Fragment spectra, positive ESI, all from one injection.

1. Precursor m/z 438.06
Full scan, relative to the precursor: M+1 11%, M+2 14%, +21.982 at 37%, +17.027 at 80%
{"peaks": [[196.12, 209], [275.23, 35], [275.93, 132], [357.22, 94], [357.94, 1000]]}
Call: Reads as inorganic or metal-containing ion. A better scan would help confirm this. Elutes at 9.6 min. Collision energy 35.

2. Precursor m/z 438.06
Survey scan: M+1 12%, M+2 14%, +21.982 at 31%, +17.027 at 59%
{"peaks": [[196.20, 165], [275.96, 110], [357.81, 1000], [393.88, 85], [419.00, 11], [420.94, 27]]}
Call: Reads as inorganic or metal-containing ion. Elutes at 9.7 min. Collision energy 35.

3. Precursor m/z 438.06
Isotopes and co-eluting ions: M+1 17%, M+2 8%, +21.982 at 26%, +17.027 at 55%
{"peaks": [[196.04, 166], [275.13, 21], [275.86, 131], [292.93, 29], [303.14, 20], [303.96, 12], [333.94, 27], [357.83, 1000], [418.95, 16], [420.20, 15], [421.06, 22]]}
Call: Reads as inorganic or metal-containing ion. Elutes at 6.5 min. Collision energy 35.

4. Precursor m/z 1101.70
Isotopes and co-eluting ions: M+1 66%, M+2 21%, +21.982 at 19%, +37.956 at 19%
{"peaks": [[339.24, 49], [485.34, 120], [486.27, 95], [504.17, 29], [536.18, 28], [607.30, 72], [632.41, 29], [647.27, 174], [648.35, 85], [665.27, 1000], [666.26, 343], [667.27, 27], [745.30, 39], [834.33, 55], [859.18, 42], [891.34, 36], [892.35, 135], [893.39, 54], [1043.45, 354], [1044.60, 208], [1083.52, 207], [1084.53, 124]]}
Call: [M+H]+ of C60H92N8O11; a weak lead is Aureobasidin A, CCC(C)C1NC(=O)C2CCCN2C(=O)C(Cc2ccccc2)N(C)C(=O)C(Cc2ccccc2)NC(=O)C(C(C)C)N(C)C(=O)C(C(C)CC)OC(=O)C(C(C)(C)O)N(C)C(=O)C(CC(C)C)NC(=O)C(C(C)C)N(C)C1=O or something close to it. Elutes at 4.9 min. Collision energy 35.
Possible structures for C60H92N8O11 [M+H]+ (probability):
  0.56 Aureobasidin A, CCC(C)C1NC(=O)C2CCCN2C(=O)C(Cc2ccccc2)N(C)C(=O)C(Cc2ccccc2)NC(=O)C(C(C)C)N(C)C(=O)C(C(C)CC)OC(=O)C(C(C)(C)O)N(C)C(=O)C(CC(C)C)NC(=O)C(C(C)C)N(C)C1=O
  0.44 none of these

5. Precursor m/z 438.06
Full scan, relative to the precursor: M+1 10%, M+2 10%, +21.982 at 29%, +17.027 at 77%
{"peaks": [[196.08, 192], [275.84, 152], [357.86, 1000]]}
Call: Reads as inorganic or metal-containing ion. A better scan would help confirm this. Elutes at 9.5 min. Collision energy 35.

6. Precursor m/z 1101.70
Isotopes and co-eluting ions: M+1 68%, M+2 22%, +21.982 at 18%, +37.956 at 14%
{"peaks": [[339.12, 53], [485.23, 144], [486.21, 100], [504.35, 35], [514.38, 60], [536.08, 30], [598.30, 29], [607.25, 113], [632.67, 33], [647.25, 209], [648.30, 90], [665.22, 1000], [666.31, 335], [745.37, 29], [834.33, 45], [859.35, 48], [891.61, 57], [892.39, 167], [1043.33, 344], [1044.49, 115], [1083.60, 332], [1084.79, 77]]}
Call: [M+H]+ of C60H92N8O11; a weak lead is Aureobasidin A, CCC(C)C1NC(=O)C2CCCN2C(=O)C(Cc2ccccc2)N(C)C(=O)C(Cc2ccccc2)NC(=O)C(C(C)C)N(C)C(=O)C(C(C)CC)OC(=O)C(C(C)(C)O)N(C)C(=O)C(CC(C)C)NC(=O)C(C(C)C)N(C)C1=O or something close to it. Elutes at 4.8 min. Collision energy 35.

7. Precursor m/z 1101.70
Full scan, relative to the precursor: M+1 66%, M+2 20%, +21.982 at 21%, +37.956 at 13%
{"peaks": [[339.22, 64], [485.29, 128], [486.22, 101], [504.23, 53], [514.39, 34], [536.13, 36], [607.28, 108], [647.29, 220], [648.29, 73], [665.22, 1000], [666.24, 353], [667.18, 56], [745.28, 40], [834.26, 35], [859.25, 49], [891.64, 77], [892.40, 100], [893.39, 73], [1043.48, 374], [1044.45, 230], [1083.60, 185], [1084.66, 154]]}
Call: [M+H]+ of C60H92N8O11; a weak lead is Aureobasidin A, CCC(C)C1NC(=O)C2CCCN2C(=O)C(Cc2ccccc2)N(C)C(=O)C(Cc2ccccc2)NC(=O)C(C(C)C)N(C)C(=O)C(C(C)CC)OC(=O)C(C(C)(C)O)N(C)C(=O)C(CC(C)C)NC(=O)C(C(C)C)N(C)C1=O or something close to it. A better scan would help confirm this. Elutes at 4.7 min. Collision energy 35.
Possible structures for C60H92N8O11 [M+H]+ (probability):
  0.52 Aureobasidin A, CCC(C)C1NC(=O)C2CCCN2C(=O)C(Cc2ccccc2)N(C)C(=O)C(Cc2ccccc2)NC(=O)C(C(C)C)N(C)C(=O)C(C(C)CC)OC(=O)C(C(C)(C)O)N(C)C(=O)C(CC(C)C)NC(=O)C(C(C)C)N(C)C1=O
  0.04 CCC(C)C1OC(=O)C(C(C)(C)O)N(C)C(=O)C(CC(C)C)NC(=O)C(C(C)C)N(C)C(=O)C(CC(C)C)NC(=O)C2CCCN2C(=O)C(Cc2ccccc2)N(C)C(=O)C(Cc2ccccc2)NC(=O)C(C(C)C)N(C)C1=O
  0.04 CCC(C)C1N=C(O)C2CCCN2C(=O)C(C(O)c2ccccc2)N(C)C(=O)C(Cc2ccccc2)N=C(O)C(C(C)C)N(C)C(=O)C(C(C)CC)OC(=O)C(C(C)C)N(C)C(=O)C(CC(C)C)N=C(O)C(C(C)C)N(C)C1=O
  0.40 none of these

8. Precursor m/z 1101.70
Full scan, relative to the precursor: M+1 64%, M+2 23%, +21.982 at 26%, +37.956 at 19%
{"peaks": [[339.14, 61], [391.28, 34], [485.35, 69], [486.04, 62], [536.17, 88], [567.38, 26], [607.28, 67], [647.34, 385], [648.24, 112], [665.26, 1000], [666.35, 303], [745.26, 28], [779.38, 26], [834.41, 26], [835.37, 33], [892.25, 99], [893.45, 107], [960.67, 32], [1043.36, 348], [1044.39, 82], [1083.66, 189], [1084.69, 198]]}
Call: [M+H]+ of C60H92N8O11; a weak lead is Aureobasidin A, CCC(C)C1NC(=O)C2CCCN2C(=O)C(Cc2ccccc2)N(C)C(=O)C(Cc2ccccc2)NC(=O)C(C(C)C)N(C)C(=O)C(C(C)CC)OC(=O)C(C(C)(C)O)N(C)C(=O)C(CC(C)C)NC(=O)C(C(C)C)N(C)C1=O or something close to it. A better scan would help confirm this. Elutes at 4.7 min. Collision energy 35.
Possible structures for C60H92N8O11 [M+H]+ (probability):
  0.52 Aureobasidin A, CCC(C)C1NC(=O)C2CCCN2C(=O)C(Cc2ccccc2)N(C)C(=O)C(Cc2ccccc2)NC(=O)C(C(C)C)N(C)C(=O)C(C(C)CC)OC(=O)C(C(C)(C)O)N(C)C(=O)C(CC(C)C)NC(=O)C(C(C)C)N(C)C1=O
  0.04 CCC(C)C1OC(=O)C(C(C)(C)O)N(C)C(=O)C(CC(C)C)NC(=O)C(C(C)C)N(C)C(=O)C(CC(C)C)NC(=O)C2CCCN2C(=O)C(Cc2ccccc2)N(C)C(=O)C(Cc2ccccc2)NC(=O)C(C(C)C)N(C)C1=O
  0.04 CCC(C)C1N=C(O)C2CCCN2C(=O)C(C(O)c2ccccc2)N(C)C(=O)C(Cc2ccccc2)N=C(O)C(C(C)C)N(C)C(=O)C(C(C)CC)OC(=O)C(C(C)C)N(C)C(=O)C(CC(C)C)N=C(O)C(C(C)C)N(C)C1=O
  0.40 none of these

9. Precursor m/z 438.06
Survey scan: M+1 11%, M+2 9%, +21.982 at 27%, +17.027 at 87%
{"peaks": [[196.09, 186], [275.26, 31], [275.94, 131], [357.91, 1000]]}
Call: Reads as inorganic or metal-containing ion. Elutes at 9.6 min. Collision energy 35.

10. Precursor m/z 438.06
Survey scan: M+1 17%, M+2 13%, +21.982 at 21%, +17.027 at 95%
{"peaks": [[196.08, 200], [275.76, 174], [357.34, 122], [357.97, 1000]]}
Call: Reads as inorganic or metal-containing ion. Elutes at 9.6 min. Collision energy 35.

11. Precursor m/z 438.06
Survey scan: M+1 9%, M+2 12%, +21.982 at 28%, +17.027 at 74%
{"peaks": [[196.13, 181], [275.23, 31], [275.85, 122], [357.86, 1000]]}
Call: Reads as inorganic or metal-containing ion. Elutes at 9.5 min. Collision energy 35.

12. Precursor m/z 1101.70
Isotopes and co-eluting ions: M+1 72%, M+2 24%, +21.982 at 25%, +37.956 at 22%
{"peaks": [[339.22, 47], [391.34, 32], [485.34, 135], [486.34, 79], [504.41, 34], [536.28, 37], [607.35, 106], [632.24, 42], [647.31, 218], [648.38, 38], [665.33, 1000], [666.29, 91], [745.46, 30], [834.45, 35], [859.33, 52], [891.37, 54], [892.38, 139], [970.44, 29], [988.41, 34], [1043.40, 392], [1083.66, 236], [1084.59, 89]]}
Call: [M+H]+ of C60H92N8O11; a weak lead is Aureobasidin A, CCC(C)C1NC(=O)C2CCCN2C(=O)C(Cc2ccccc2)N(C)C(=O)C(Cc2ccccc2)NC(=O)C(C(C)C)N(C)C(=O)C(C(C)CC)OC(=O)C(C(C)(C)O)N(C)C(=O)C(CC(C)C)NC(=O)C(C(C)C)N(C)C1=O or something close to it. Elutes at 5.0 min. Collision energy 35.
Possible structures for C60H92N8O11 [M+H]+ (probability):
  0.56 Aureobasidin A, CCC(C)C1NC(=O)C2CCCN2C(=O)C(Cc2ccccc2)N(C)C(=O)C(Cc2ccccc2)NC(=O)C(C(C)C)N(C)C(=O)C(C(C)CC)OC(=O)C(C(C)(C)O)N(C)C(=O)C(CC(C)C)NC(=O)C(C(C)C)N(C)C1=O
  0.44 none of these

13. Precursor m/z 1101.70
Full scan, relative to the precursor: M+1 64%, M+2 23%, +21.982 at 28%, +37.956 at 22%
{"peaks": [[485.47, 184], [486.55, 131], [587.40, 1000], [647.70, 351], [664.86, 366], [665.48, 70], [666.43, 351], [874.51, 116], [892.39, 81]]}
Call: Ion formula probably C60H93N8O11+. Elutes at 5.0 min. Collision energy 35.

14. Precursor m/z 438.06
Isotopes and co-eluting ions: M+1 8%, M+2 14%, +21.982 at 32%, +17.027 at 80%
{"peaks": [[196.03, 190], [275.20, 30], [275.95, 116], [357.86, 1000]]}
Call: Reads as inorganic or metal-containing ion. Elutes at 9.5 min. Collision energy 35.

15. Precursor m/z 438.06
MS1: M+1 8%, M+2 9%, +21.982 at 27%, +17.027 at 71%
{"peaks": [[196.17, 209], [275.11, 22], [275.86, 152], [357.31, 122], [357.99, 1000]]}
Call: Reads as inorganic or metal-containing ion. A better scan would help confirm this. Elutes at 9.6 min. Collision energy 35.

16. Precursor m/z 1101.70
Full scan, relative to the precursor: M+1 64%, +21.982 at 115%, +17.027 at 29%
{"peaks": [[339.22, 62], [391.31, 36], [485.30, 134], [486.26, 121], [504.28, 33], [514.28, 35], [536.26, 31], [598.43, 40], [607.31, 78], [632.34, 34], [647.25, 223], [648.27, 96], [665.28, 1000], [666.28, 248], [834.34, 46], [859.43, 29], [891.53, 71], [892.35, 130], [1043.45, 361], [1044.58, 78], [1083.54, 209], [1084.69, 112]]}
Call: [M+H]+ of C60H92N8O11; a weak lead is Aureobasidin A, CCC(C)C1NC(=O)C2CCCN2C(=O)C(Cc2ccccc2)N(C)C(=O)C(Cc2ccccc2)NC(=O)C(C(C)C)N(C)C(=O)C(C(C)CC)OC(=O)C(C(C)(C)O)N(C)C(=O)C(CC(C)C)NC(=O)C(C(C)C)N(C)C1=O or something close to it. Elutes at 9.8 min. Collision energy 35.
Possible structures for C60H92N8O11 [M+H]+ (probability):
  0.56 Aureobasidin A, CCC(C)C1NC(=O)C2CCCN2C(=O)C(Cc2ccccc2)N(C)C(=O)C(Cc2ccccc2)NC(=O)C(C(C)C)N(C)C(=O)C(C(C)CC)OC(=O)C(C(C)(C)O)N(C)C(=O)C(CC(C)C)NC(=O)C(C(C)C)N(C)C1=O
  0.44 none of these

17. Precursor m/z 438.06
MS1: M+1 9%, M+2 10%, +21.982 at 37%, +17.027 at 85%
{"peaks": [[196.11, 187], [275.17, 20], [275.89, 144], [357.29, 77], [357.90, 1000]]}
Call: Reads as inorganic or metal-containing ion. A better scan would help confirm this. Elutes at 9.5 min. Collision energy 35.

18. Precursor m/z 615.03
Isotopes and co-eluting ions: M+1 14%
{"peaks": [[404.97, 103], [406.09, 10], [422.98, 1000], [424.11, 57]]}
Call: Reads as inorganic or metal-containing ion. Elutes at 9.9 min. Collision energy 35.

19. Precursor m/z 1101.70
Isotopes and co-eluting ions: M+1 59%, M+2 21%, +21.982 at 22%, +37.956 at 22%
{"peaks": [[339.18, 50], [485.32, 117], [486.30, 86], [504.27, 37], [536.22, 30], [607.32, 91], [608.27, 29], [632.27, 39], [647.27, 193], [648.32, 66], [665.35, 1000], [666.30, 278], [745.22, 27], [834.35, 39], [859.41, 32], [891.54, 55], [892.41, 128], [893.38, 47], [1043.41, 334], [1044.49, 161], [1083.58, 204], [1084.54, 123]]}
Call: [M+H]+ of C60H92N8O11; a weak lead is Aureobasidin A, CCC(C)C1NC(=O)C2CCCN2C(=O)C(Cc2ccccc2)N(C)C(=O)C(Cc2ccccc2)NC(=O)C(C(C)C)N(C)C(=O)C(C(C)CC)OC(=O)C(C(C)(C)O)N(C)C(=O)C(CC(C)C)NC(=O)C(C(C)C)N(C)C1=O or something close to it. A better scan would help confirm this. Elutes at 4.7 min. Collision energy 35.
Possible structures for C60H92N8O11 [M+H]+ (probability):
  0.52 Aureobasidin A, CCC(C)C1NC(=O)C2CCCN2C(=O)C(Cc2ccccc2)N(C)C(=O)C(Cc2ccccc2)NC(=O)C(C(C)C)N(C)C(=O)C(C(C)CC)OC(=O)C(C(C)(C)O)N(C)C(=O)C(CC(C)C)NC(=O)C(C(C)C)N(C)C1=O
  0.04 CCC(C)C1OC(=O)C(C(C)(C)O)N(C)C(=O)C(CC(C)C)NC(=O)C(C(C)C)N(C)C(=O)C(CC(C)C)NC(=O)C2CCCN2C(=O)C(Cc2ccccc2)N(C)C(=O)C(Cc2ccccc2)NC(=O)C(C(C)C)N(C)C1=O
  0.04 CCC(C)C1N=C(O)C2CCCN2C(=O)C(C(O)c2ccccc2)N(C)C(=O)C(Cc2ccccc2)N=C(O)C(C(C)C)N(C)C(=O)C(C(C)CC)OC(=O)C(C(C)C)N(C)C(=O)C(CC(C)C)N=C(O)C(C(C)C)N(C)C1=O
  0.40 none of these

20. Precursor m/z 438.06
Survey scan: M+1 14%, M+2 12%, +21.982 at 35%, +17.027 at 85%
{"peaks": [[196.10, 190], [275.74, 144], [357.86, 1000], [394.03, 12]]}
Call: Reads as inorganic or metal-containing ion. Elutes at 9.6 min. Collision energy 35.

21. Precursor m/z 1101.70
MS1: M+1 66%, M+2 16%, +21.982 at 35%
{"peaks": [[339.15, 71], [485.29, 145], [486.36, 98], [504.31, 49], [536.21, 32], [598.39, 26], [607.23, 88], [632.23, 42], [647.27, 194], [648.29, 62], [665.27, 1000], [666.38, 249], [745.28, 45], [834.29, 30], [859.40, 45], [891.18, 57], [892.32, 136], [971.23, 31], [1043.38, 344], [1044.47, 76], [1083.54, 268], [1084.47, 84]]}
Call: [M+H]+ of C60H92N8O11; a weak lead is Aureobasidin A, CCC(C)C1NC(=O)C2CCCN2C(=O)C(Cc2ccccc2)N(C)C(=O)C(Cc2ccccc2)NC(=O)C(C(C)C)N(C)C(=O)C(C(C)CC)OC(=O)C(C(C)(C)O)N(C)C(=O)C(CC(C)C)NC(=O)C(C(C)C)N(C)C1=O or something close to it. A better scan would help confirm this. Elutes at 10.0 min. Collision energy 35.
Possible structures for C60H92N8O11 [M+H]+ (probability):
  0.52 Aureobasidin A, CCC(C)C1NC(=O)C2CCCN2C(=O)C(Cc2ccccc2)N(C)C(=O)C(Cc2ccccc2)NC(=O)C(C(C)C)N(C)C(=O)C(C(C)CC)OC(=O)C(C(C)(C)O)N(C)C(=O)C(CC(C)C)NC(=O)C(C(C)C)N(C)C1=O
  0.04 CCC(C)C1OC(=O)C(C(C)(C)O)N(C)C(=O)C(CC(C)C)NC(=O)C(C(C)C)N(C)C(=O)C(CC(C)C)NC(=O)C2CCCN2C(=O)C(Cc2ccccc2)N(C)C(=O)C(Cc2ccccc2)NC(=O)C(C(C)C)N(C)C1=O
  0.44 none of these

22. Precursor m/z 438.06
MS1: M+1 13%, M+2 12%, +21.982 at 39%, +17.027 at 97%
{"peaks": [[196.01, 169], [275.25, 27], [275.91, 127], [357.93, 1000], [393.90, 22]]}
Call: Reads as inorganic or metal-containing ion. Elutes at 9.6 min. Collision energy 35.

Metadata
Listed for the study as a whole: Arabidopsis thaliana, blank sample
Mass spectrometer: LTQ-FT (Thermo Fisher Scientific)
Sample: genotype: wild-type; tissue: leaf; ecotype: Col-0; organism: Arabidopsis thaliana
Study: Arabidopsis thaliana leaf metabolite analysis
